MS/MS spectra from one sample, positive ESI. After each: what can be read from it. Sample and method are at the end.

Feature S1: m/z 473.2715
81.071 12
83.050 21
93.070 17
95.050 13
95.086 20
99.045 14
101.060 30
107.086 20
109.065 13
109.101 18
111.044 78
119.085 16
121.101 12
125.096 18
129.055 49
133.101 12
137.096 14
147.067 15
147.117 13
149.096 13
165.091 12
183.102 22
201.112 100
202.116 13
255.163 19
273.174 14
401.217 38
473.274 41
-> Tentative composition C24H41O9+. Estimated probability 0.67. Observed at 4.4 min.
Peak assignments: 81.071 = C6H9+ | 83.050 = C5H7O+ | 93.070 = C7H9+ | 95.050 = C6H7O+ | 95.086 = C7H11+ | 99.045 = C5H7O2+ | 101.060 = C5H9O2+ | 107.086 = C8H11+ | 109.065 = C7H9O+ | 109.101 = C8H13+ | 111.044 = C6H7O2+ | 119.085 = C9H11+ | 121.101 = C9H13+ | 125.096 = C8H13O+ | 129.055 = C6H9O3+ | 133.101 = C10H13+ | 137.096 = C9H13O+ | 147.117 = C11H15+ | 149.096 = C10H13O+ | 165.091 = C10H13O2+ | 183.102 = C10H15O3+ | 201.112 = C10H17O4+ | 401.217 = C20H33O8+ (loss of C4H8O) | 473.274 = precursor

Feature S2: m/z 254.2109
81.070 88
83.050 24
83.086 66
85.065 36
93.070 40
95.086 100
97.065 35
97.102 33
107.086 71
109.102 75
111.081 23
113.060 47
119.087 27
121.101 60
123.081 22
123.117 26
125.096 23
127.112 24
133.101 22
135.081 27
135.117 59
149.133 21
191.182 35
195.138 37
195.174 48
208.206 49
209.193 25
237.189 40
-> Precursor loses CH2O2 to 208.206, C3H9N to 195.138. Formula candidates: C15H28NO2+ 0.84. If right, neutral C15H27NO2, [M+H]+. If C15H28NO2+: assigned ions: 208.206 C14H26N+, 195.174 C13H23O+, 195.138 C12H19O2+, 149.133 C11H17+, 135.117 C10H15+, 133.101 C10H13+, 127.112 C8H15O+, 125.096 C8H13O+, 123.117 C9H15+, 121.101 C9H13+, 113.060 C6H9O2+, 111.081 C7H11O+, 109.102 C8H13+, 107.086 C8H11+, 97.102 C7H13+, 97.065 C6H9O+, 95.086 C7H11+, 93.070 C7H9+, 85.065 C5H9O+, 83.086 C6H11+, 83.050 C5H7O+, 81.070 C6H9+. Observed at 4.4 min.

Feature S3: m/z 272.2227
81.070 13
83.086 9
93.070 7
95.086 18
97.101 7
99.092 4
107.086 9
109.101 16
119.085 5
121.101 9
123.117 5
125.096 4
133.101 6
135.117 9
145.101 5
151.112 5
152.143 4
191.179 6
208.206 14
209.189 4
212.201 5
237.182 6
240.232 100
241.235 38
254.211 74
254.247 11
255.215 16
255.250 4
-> Likely formula C15H29NO3 ([M+H]+, ion C15H30NO3+). Observed at 4.4 min.

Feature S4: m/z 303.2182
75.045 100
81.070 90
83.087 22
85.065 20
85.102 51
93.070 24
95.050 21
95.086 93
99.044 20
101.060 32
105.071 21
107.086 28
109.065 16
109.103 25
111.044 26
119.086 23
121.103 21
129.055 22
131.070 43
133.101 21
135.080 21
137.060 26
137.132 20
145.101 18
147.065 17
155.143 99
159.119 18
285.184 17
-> Tentative composition C16H31O5+. Estimated probability 0.63. Observed at 4.4 min.
Peak assignments: 75.045 = C3H7O2+ | 81.070 = C6H9+ | 85.065 = C5H9O+ | 85.102 = C6H13+ | 93.070 = C7H9+ | 95.050 = C6H7O+ | 95.086 = C7H11+ | 99.044 = C5H7O2+ | 101.060 = C5H9O2+ | 107.086 = C8H11+ (loss of C8H20O5) | 109.065 = C7H9O+ (loss of C9H22O4) | 111.044 = C6H7O2+ (loss of C10H24O3) | 119.086 = C9H11+ (loss of C7H20O5) | 129.055 = C6H9O3+ (loss of C10H22O2) | 131.070 = C6H11O3+ (loss of C10H20O2) | 133.101 = C10H13+ (loss of C6H18O5) | 137.060 = C8H9O2+ (loss of C8H22O3) | 137.132 = C10H17+ (loss of C6H14O5) | 145.101 = C11H13+ (loss of C5H18O5) | 147.065 = C6H11O4+ (loss of C10H20O) | 155.143 = C10H19O+ (loss of C6H12O4)

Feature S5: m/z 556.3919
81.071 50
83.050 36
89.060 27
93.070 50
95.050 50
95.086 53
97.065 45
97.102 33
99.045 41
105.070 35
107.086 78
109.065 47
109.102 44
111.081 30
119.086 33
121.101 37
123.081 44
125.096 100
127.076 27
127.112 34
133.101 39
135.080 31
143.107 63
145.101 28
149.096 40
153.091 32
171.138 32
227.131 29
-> Fragments with one fitting formula: 149.096 C10H13O+, 145.101 C11H13+, 133.101 C10H13+, 127.112 C8H15O+, 127.076 C7H11O2+, 125.096 C8H13O+, 121.101 C9H13+, 119.086 C9H11+, 111.081 C7H11O+, 109.102 C8H13+, 109.065 C7H9O+, 107.086 C8H11+, 105.070 C8H9+, 99.045 C5H7O2+, 97.102 C7H13+, 97.065 C6H9O+, 95.086 C7H11+, 95.050 C6H7O+, 93.070 C7H9+, 89.060 C4H9O2+, 83.050 C5H7O+, 81.071 C6H9+. Possible markers: 89.060 (polyethylene glycol unit). Formula candidates: C34H55NO3P+ 0.10. Observed at 4.5 min.

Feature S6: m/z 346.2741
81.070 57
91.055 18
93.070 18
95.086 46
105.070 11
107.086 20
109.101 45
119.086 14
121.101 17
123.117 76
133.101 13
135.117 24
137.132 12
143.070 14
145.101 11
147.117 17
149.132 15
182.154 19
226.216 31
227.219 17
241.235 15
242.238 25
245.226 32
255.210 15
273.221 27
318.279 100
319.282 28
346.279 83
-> Precursor loses CO to 318.279, C3H9NO2 to 255.210. Formula candidates: C22H36NO2+ 0.80. If right, neutral C22H35NO2, [M+H]+. If C22H36NO2+: assigned ions: 318.279 C21H36NO+, 273.221 C19H29O+, 255.210 C19H27+, 245.226 C18H29+, 226.216 C14H28NO+, 182.154 C11H20NO+, 149.132 C11H17+, 147.117 C11H15+, 145.101 C11H13+, 137.132 C10H17+, 135.117 C10H15+, 133.101 C10H13+, 123.117 C9H15+, 121.101 C9H13+, 119.086 C9H11+, 109.101 C8H13+, 107.086 C8H11+, 105.070 C8H9+, 95.086 C7H11+, 93.070 C7H9+, 91.055 C7H7+, 81.070 C6H9+. Observed at 4.5 min.

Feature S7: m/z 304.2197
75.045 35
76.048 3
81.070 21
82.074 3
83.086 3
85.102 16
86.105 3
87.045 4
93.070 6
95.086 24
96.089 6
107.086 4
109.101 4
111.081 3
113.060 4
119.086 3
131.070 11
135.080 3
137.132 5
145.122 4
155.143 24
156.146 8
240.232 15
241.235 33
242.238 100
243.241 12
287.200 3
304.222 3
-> Fragments with one fitting formula: 95.086 C7H11+, 93.070 C7H9+, 85.102 C6H13+, 81.070 C6H9+, 75.045 C3H7O2+. Observed at 4.6 min.

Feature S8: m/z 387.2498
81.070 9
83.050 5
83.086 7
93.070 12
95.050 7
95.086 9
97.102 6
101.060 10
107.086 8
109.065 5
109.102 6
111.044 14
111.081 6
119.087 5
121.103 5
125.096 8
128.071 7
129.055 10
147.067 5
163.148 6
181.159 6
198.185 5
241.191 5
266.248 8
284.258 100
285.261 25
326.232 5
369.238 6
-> Formula candidates: C19H35N2O6+ 0.77. If right, neutral C19H34N2O6, [M+H]+. If C19H35N2O6+: fragment formulas: 369.238 C19H33N2O5+, 326.232 C18H32NO4+, 284.258 C17H34NO2+, 266.248 C17H32NO+, 241.191 C13H25N2O2+, 198.185 C12H24NO+, 181.159 C12H21O+, 163.148 C12H19+, 129.055 C6H9O3+, 128.071 C6H10NO2+, 125.096 C8H13O+, 111.081 C7H11O+, 111.044 C6H7O2+, 109.102 C8H13+, 109.065 C7H9O+, 107.086 C8H11+, 101.060 C5H9O2+, 97.102 C7H13+, 95.086 C7H11+, 95.050 C6H7O+, 93.070 C7H9+, 83.086 C6H11+, 83.050 C5H7O+, 81.070 C6H9+. Observed at 4.6 min.

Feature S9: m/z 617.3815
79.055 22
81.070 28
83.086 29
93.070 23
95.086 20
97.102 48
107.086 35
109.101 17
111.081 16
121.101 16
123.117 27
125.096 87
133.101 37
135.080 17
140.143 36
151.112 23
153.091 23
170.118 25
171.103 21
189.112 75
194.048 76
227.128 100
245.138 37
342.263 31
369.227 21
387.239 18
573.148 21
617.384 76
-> Fragments with one fitting formula: 140.143 C9H18N+, 133.101 C10H13+, 125.096 C8H13O+, 123.117 C9H15+, 121.101 C9H13+, 111.081 C7H11O+, 109.101 C8H13+, 107.086 C8H11+, 97.102 C7H13+, 95.086 C7H11+, 93.070 C7H9+, 83.086 C6H11+, 81.070 C6H9+, 79.055 C6H7+. Observed at 4.6 min.

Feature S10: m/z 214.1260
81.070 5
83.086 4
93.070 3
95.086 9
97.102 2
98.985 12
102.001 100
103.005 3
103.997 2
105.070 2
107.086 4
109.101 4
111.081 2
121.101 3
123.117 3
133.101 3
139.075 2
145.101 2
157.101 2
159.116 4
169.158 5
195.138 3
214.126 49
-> Likely Octhilinone, CCCCCCCCn1sccc1=O (C11H19NOS, [M+H]+). Estimated probability 0.88. Observed at 4.7 min.
Chance of each structure for C11H19NOS [M+H]+: 88% Octhilinone, CCCCCCCCn1sccc1=O | 12% not listed
Peak assignments: 81.070 = C6H9+ (loss of C5H11NOS) | 95.086 = C7H11+ (loss of C4H9NOS) | 102.001 = C3H4NOS+ (loss of C8H16) | 107.086 = C8H11+ (loss of C3H9NOS) | 214.126 = precursor

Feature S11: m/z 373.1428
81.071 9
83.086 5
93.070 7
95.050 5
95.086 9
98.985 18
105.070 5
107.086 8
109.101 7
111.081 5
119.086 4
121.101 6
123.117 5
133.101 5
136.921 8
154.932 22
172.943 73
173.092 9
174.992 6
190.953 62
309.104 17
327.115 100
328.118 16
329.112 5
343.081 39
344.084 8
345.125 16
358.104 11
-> Fragments with one fitting formula: 173.092 C7H13N2O3+, 121.101 C9H13+, 109.101 C8H13+, 107.086 C8H11+, 95.086 C7H11+, 93.070 C7H9+, 81.071 C6H9+. Observed at 4.7 min.

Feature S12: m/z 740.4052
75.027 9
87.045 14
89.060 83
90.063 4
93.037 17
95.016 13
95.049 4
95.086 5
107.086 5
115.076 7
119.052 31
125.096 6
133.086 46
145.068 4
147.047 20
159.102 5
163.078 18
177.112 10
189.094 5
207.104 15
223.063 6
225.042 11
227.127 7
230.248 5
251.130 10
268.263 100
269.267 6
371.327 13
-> Fragments with one fitting formula: 133.086 C6H13O3+, 115.076 C6H11O2+, 89.060 C4H9O2+, 87.045 C4H7O2+. Possible markers: 133.086 (polyethylene glycol unit), 89.060 (polyethylene glycol unit). Observed at 4.9 min.

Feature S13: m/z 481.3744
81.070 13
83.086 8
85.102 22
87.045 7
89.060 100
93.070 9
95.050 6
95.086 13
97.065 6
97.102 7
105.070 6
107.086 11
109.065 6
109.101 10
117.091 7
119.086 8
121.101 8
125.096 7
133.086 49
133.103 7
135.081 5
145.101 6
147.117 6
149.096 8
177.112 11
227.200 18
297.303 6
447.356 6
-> Tentative composition C25H53O8+. This ion alone may not settle the call. Estimated probability 0.90. Observed at 5.2 min.
Peak assignments: 81.070 = C6H9+ | 83.086 = C6H11+ | 85.102 = C6H13+ | 87.045 = C4H7O2+ | 89.060 = C4H9O2+ | 93.070 = C7H9+ | 95.050 = C6H7O+ | 95.086 = C7H11+ | 97.065 = C6H9O+ | 97.102 = C7H13+ | 105.070 = C8H9+ | 107.086 = C8H11+ | 109.065 = C7H9O+ | 109.101 = C8H13+ | 117.091 = C6H13O2+ | 119.086 = C9H11+ | 121.101 = C9H13+ | 125.096 = C8H13O+ | 133.086 = C6H13O3+ | 145.101 = C11H13+ | 147.117 = C11H15+ | 149.096 = C10H13O+ | 177.112 = C8H17O4+ | 227.200 = C14H27O2+

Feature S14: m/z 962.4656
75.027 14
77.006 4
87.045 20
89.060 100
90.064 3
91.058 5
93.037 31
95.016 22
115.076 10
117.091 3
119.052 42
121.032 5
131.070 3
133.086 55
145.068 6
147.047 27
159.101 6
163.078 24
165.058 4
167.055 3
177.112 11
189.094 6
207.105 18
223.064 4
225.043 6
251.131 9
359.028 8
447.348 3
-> Fragments with one fitting formula: 133.086 C6H13O3+, 115.076 C6H11O2+, 89.060 C4H9O2+, 87.045 C4H7O2+. Possible markers: 133.086 (polyethylene glycol unit), 89.060 (polyethylene glycol unit). Observed at 5.7 min.

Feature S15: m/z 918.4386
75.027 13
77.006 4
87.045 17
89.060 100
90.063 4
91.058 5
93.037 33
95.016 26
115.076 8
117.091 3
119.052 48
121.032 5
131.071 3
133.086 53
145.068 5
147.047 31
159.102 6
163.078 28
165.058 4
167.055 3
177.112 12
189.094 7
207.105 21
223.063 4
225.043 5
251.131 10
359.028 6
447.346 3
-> Fragments with one fitting formula: 159.102 C8H15O3+, 133.086 C6H13O3+, 115.076 C6H11O2+, 89.060 C4H9O2+, 87.045 C4H7O2+. Possible markers: 133.086 (polyethylene glycol unit), 89.060 (polyethylene glycol unit). Observed at 5.7 min.

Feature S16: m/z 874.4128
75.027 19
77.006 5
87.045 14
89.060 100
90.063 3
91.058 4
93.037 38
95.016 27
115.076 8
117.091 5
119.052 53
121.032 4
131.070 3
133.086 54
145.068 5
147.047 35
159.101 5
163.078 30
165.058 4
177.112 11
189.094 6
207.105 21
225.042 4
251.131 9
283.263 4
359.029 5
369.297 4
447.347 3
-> Fragments with one fitting formula: 133.086 C6H13O3+, 115.076 C6H11O2+, 89.060 C4H9O2+, 87.045 C4H7O2+. Possible markers: 133.086 (polyethylene glycol unit), 89.060 (polyethylene glycol unit). Observed at 5.7 min.

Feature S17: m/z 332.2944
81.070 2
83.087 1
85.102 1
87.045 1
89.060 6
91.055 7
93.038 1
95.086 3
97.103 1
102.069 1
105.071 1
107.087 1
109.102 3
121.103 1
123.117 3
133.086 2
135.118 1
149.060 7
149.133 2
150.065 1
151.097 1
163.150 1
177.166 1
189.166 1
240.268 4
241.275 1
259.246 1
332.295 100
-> Composition C22H38NO+; not identified further. Observed at 5.8 min.

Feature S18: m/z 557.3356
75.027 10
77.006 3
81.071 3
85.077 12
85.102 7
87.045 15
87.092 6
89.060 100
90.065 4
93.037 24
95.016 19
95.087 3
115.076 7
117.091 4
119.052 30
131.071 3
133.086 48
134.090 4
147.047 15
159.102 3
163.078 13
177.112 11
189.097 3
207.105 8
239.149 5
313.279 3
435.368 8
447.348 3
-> Fragments with one fitting formula: 133.086 C6H13O3+, 115.076 C6H11O2+, 89.060 C4H9O2+, 87.092 C4H11N2+, 87.045 C4H7O2+, 85.102 C6H13+, 85.077 C4H9N2+. Possible markers: 133.086 (polyethylene glycol unit), 89.060 (polyethylene glycol unit). Observed at 5.8 min.

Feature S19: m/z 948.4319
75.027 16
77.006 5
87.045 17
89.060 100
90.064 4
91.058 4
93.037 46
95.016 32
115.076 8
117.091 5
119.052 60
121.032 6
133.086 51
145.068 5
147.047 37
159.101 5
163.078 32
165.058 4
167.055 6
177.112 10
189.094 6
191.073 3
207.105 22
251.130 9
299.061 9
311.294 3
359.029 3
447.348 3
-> Fragments with one fitting formula: 133.086 C6H13O3+, 115.076 C6H11O2+, 89.060 C4H9O2+, 87.045 C4H7O2+. Possible markers: 133.086 (polyethylene glycol unit), 89.060 (polyethylene glycol unit). Observed at 5.9 min.

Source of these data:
Listed for the study as a whole: Homo sapiens, environmental samples
Instrument: Orbitrap (Q-Exactive)
Study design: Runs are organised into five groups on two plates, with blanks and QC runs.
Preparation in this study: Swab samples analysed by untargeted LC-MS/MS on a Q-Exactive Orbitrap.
Material: swab
Accession: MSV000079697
